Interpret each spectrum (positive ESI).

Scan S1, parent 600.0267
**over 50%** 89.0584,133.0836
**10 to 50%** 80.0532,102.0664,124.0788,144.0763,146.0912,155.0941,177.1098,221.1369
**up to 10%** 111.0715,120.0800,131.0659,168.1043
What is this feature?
Low-mass fragments fit 89.0584 C4H9O2+. Often a marker: 89.0584 (polyethylene glycol unit); isomers are possible. Observed at 298 s.

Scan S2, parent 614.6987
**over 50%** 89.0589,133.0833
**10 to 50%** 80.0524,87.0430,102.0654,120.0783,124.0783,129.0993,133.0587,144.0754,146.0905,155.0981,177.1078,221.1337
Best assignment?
Low-mass fragments fit 89.0589 C4H9O2+, 87.0430 C4H7O2+. Often a marker: 89.0589 (polyethylene glycol unit); isomers are possible. Observed at 299 s.

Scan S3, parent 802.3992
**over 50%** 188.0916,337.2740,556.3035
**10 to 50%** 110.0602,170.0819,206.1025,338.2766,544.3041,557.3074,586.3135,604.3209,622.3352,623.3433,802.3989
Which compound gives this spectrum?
Losses from the precursor: C6H12O6 to 622.3352. Observed at 388 s.

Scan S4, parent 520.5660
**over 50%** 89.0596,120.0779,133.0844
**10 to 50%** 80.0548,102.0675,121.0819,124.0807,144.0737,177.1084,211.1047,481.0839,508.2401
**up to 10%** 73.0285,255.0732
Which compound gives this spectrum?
Low-mass fragments fit 89.0596 C4H9O2+, 73.0285 C3H5O2+. Often a marker: 89.0596 (polyethylene glycol unit); isomers are possible. Observed at 305 s.

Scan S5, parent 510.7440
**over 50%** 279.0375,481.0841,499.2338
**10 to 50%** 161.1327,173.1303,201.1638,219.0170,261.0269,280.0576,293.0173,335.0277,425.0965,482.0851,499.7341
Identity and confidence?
Unassigned. Observed at 361 s.

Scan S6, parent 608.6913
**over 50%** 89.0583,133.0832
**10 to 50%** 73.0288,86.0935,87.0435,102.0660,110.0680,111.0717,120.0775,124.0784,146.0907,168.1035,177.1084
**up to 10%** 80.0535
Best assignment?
Low-mass fragments fit 146.0907 C5H12N3O2+, 89.0583 C4H9O2+, 87.0435 C4H7O2+, 73.0288 C3H5O2+. Often a marker: 89.0583 (polyethylene glycol unit); isomers are possible. Observed at 300 s.

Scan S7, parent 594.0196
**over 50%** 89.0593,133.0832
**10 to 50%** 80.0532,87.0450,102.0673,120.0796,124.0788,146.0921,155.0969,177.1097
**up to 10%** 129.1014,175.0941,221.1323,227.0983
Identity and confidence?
Low-mass fragments fit 89.0593 C4H9O2+, 87.0450 C4H7O2+. Often a marker: 89.0593 (polyethylene glycol unit); isomers are possible. Observed at 298 s.

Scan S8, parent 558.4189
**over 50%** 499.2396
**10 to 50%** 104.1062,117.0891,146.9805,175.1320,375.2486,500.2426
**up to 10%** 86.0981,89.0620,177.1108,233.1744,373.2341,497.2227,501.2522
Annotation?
Best ion formula, uncertain: C27H60NO10+. The call may need more than this one scan. Much of the strong signal is not assigned to this ion. Observed at 350 s.

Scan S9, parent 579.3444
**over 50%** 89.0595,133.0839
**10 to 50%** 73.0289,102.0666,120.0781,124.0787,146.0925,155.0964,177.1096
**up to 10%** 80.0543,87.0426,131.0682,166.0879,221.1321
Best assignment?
Low-mass fragments fit 89.0595 C4H9O2+, 87.0426 C4H7O2+, 73.0289 C3H5O2+. Often a marker: 89.0595 (polyethylene glycol unit); isomers are possible. Observed at 296 s.

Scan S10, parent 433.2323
**over 50%** 98.9837 [H4O4P+],261.2188 [C18H29O+],335.2567 [C21H35O3+ loss of H3PO4]
**10 to 50%** 95.0852 [C7H11+],121.1007 [C9H13+],135.1157 [C10H15+],149.1318 [C11H17+],155.0097 [C3H8O5P+],159.1174 [C12H15+],163.1479 [C12H19+],173.0205 [C3H10O6P+],233.2274 [C17H29+],243.2084 [C18H27+],262.2237
What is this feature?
Ion C21H38O7P+, likely [M+H]+ of C21H37O7P; structure open. Likely class: Glycerophospholipids. Observed at 358 s.

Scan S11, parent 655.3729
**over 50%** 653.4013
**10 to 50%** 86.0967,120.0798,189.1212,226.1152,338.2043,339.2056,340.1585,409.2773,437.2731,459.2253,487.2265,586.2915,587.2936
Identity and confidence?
Low-mass fragments fit 86.0967 C5H12N+. Often a marker: 86.0967 (leucine or isoleucine immonium); isomers are possible. Observed at 306 s.

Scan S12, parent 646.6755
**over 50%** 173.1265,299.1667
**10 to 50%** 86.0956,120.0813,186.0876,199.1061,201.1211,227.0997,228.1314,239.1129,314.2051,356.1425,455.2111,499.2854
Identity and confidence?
Low-mass fragments fit 86.0956 C5H12N+. Often a marker: 86.0956 (leucine or isoleucine immonium); isomers are possible. Observed at 309 s.

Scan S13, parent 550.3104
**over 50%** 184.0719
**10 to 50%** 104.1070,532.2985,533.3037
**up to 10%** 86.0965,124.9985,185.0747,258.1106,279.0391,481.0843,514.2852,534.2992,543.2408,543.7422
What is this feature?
Losses from the precursor: H2O to 532.2985. Low-mass fragments fit 104.1070 C5H14NO+, 86.0965 C5H12N+. Often a marker: 104.1070 (choline); isomers are possible. Ranked ion formulas (unconfirmed): C24H50NNaO9P+ (score 0.33, explains 85%); C28H44N3O8+ (score 0.09, explains 81%). Observed at 334 s.

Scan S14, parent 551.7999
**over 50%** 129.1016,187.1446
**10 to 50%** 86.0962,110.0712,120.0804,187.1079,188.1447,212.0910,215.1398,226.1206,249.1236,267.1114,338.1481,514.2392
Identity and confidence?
Low-mass fragments fit 86.0962 C5H12N+. Often a marker: 86.0962 (leucine or isoleucine immonium); isomers are possible. Observed at 385 s.

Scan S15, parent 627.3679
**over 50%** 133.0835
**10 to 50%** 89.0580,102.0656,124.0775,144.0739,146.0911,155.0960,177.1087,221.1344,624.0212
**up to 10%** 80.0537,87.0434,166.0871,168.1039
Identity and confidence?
Low-mass fragments fit 124.0775 C7H10NO+, 89.0580 C4H9O2+, 87.0434 C4H7O2+. Often a marker: 89.0580 (polyethylene glycol unit); isomers are possible. Observed at 300 s.

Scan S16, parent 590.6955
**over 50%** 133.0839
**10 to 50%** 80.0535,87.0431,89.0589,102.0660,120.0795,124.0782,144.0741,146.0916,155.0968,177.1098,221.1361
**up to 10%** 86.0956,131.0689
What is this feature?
Low-mass fragments fit 89.0589 C4H9O2+, 87.0431 C4H7O2+, 86.0956 C5H12N+. Often a marker: 89.0589 (polyethylene glycol unit); isomers are possible. Observed at 297 s.

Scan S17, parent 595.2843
**over 50%** 335.2560 [C21H35O3+]
**10 to 50%** 135.1155 [C10H15+],149.1322 [C11H17+],155.0097 [C3H8O5P+],243.2097 [C18H27+],261.0348,261.2185 [C18H29O+],317.2445 [C21H33O2+],335.0750 [C9H20O11P+],336.2603
**up to 10%** 121.0993,133.1008 [C10H13+],147.1160 [C11H15+],161.1317 [C12H17+]
Which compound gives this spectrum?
Likely the lipid LPI 18:3 (C27H47O12P, [M+H]+). Observed at 339 s.

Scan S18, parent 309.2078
**over 50%** 193.1240 [C12H17O2+]
**10 to 50%** 150.1313
**up to 10%** 99.0829,105.0738,123.0465,151.1338,177.1410,179.1084 [C11H15O2+],194.1287
Best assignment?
Best ion formula, uncertain: C18H29O4+. The call may need more than this one scan. Observed at 416 s.

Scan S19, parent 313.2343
**over 50%** 109.1005 [C8H13+],173.1156 [C9H17O3+]
**10 to 50%** 79.0547 [C6H7+],81.0689 [C6H9+],93.0697 [C7H9+],95.0856 [C7H11+],105.0693 [C8H9+],107.0857 [C8H11+],119.0854 [C9H11+],133.1000 [C10H13+],145.1001 [C11H13+],147.1161 [C11H15+],155.1046,275.1995
What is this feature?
Best ion formula, uncertain: C18H33O4+. This ion alone may not settle the call. Observed at 314 s.

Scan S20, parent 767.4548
**over 50%** 423.3610 [C30H47O+],441.3715 [C30H49O2+]
**10 to 50%** 141.0177 [C6H5O4+],159.0285 [C6H7O5+],189.1632 [C14H21+],203.1788 [C15H23+],217.1942 [C16H25+],219.1737 [C15H23O+],221.1894 [C15H25O+],233.1886 [C16H25O+],247.2048 [C17H27O+],405.3504 [C30H45+],424.3643,442.3746
What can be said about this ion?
[M+H]+ of C41H66O13; probably Soyasaponin IV, CC1(C)CC(O)C2(C)CCC3(C)C(=CCC4C5(C)CCC(OC6OC(C(=O)O)C(O)C(O)C6OC6OCC(O)C(O)C6O)C(C)(CO)C5CCC43C)C2C1 or a near isomer. Observed at 358 s.
Possible structures for C41H66O13 [M+H]+ (probability): 0.31 Soyasaponin IV, CC1(C)CC(O)C2(C)CCC3(C)C(=CCC4C5(C)CCC(OC6OC(C(=O)O)C(O)C(O)C6OC6OCC(O)C(O)C6O)C(C)(CO)C5CCC43C)C2C1; 0.05 CC1(C)CC(O)C2(C)CCC3(C)C(=CCC4C5(C)CCC(OC6OC(C(=O)O)C(O)C(O)C6OC6OC(CO)C(O)C6O)C(C)(CO)C5CCC43C)C2C1; 0.64 other

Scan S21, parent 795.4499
**over 50%** 421.3461 [C30H45O+],439.3564 [C30H47O2+]
**10 to 50%** 141.0178 [C6H5O4+],163.0596 [C6H11O5+],219.1734 [C15H23O+],245.1893 [C17H25O+],381.3140 [C27H41O+],422.3483,440.3591
**up to 10%** 159.0284 [C6H7O5+],203.1778 [C15H23+],313.2511 [C22H33O+],409.3456 [C29H45O+],597.3767 [C36H53O7+]
What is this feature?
[M+H]+ of C42H66O14; probably CC1(C)CC(=O)C2(C)CCC3(C)C(=CCC4C5(C)CCC(OC6OC(C(=O)O)C(O)C(O)C6OC6OC(CO)C(O)C(O)C6O)C(C)(CO)C5CCC43C)C2C1 or a near isomer. Observed at 366 s.

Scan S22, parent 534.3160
**over 50%** 184.0722 [C5H15NO4P+]
**10 to 50%** 104.1066 [C5H14NO+],518.3214,534.3157 [C26H49NO8P+ (precursor)]
**up to 10%** 86.0966,105.1104,124.9990 [C2H6O4P+],185.0744,258.1087,500.3113,516.3047,519.3232
What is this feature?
Tentatively the lipid PC 18:2 (C26H48NO8P, [M+H]+). Observed at 345 s.

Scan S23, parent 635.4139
**over 50%** 141.0180 [C6H5O4+],423.3619 [C30H47O+]
**10 to 50%** 149.1326 [C11H17+],163.1482 [C12H19+],189.1637 [C14H21+],203.1789 [C15H23+],215.1790 [C16H23+],217.1960 [C16H25+],219.1734 [C15H23O+],233.1900 [C16H25O+],247.2045 [C17H27O+],424.3658,441.3723 [C30H49O2+],442.3758
Identity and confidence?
Ion C36H59O9+, likely [M+H]+ of C36H58O9; structure open. Observed at 376 s.
Possible structures for C36H58O9 [M+H]+ (probability): 0.17 soyasapogenol B 3-O-beta-glucuronide, CC1(C)CC(O)C2(C)CCC3(C)C(=CCC4C5(C)CCC(OC6OC(C(=O)O)C(O)C(O)C6O)C(C)(CO)C5CCC43C)C2C1; 0.83 other

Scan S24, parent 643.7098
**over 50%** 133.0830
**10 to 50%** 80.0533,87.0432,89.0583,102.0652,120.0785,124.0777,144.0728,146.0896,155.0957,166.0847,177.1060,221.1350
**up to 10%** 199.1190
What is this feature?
Low-mass fragments fit 89.0583 C4H9O2+, 87.0432 C4H7O2+. Often a marker: 89.0583 (polyethylene glycol unit); isomers are possible. Observed at 301 s.

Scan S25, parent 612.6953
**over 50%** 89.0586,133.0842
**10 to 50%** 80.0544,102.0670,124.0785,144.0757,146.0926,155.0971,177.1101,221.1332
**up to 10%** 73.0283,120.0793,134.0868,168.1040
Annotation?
Low-mass fragments fit 89.0586 C4H9O2+, 73.0283 C3H5O2+. Often a marker: 89.0586 (polyethylene glycol unit); isomers are possible. Observed at 298 s.

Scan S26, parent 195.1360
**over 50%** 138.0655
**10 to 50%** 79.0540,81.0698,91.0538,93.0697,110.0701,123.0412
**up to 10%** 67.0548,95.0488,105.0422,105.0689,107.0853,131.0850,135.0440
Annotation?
Composition C12H19O2+; not identified further. Much of the strong signal is not assigned to this ion. Observed at 311 s.

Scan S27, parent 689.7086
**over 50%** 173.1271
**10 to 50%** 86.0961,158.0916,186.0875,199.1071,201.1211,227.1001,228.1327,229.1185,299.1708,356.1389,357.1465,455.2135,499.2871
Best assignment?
Low-mass fragments fit 86.0961 C5H12N+. Often a marker: 86.0961 (leucine or isoleucine immonium); isomers are possible. Observed at 324 s.

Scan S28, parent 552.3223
**over 50%** 184.0713 [C5H15NO4P+]
**10 to 50%** 104.1064 [C5H14NO+],552.3221
**up to 10%** 86.0961 [C5H12N+],105.1100,120.0797,124.9980 [C2H6O4P+],129.1012,185.0737,258.1084 [C8H21NO6P+],534.3134 [C26H49NO8P+ loss of H2O],535.3129,550.3132
What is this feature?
Tentatively the lipid LPC 18:2;O2 (C26H50NO9P, [M+H]+). Observed at 304 s.

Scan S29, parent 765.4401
**over 50%** 421.3464 [C30H45O+],439.3566 [C30H47O2+]
**10 to 50%** 141.0182 [C6H5O4+],219.1724 [C15H23O+],245.1896 [C17H25O+],335.2204 [C20H31O4+],381.3141 [C27H41O+],422.3488,440.3589,453.1874,454.1913
**up to 10%** 201.1633 [C15H21+],215.1781 [C16H23+],273.2210 [C19H29O+]
Annotation?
Ion C41H65O13+, likely [M+H]+ of C41H64O13; structure open. Observed at 372 s.

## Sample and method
Source given for the study: food metagenome
Mass spectrometer: maXis
Method: dilution 1x
Material: soylent
Dataset: GFOP - subsets - Qemistree
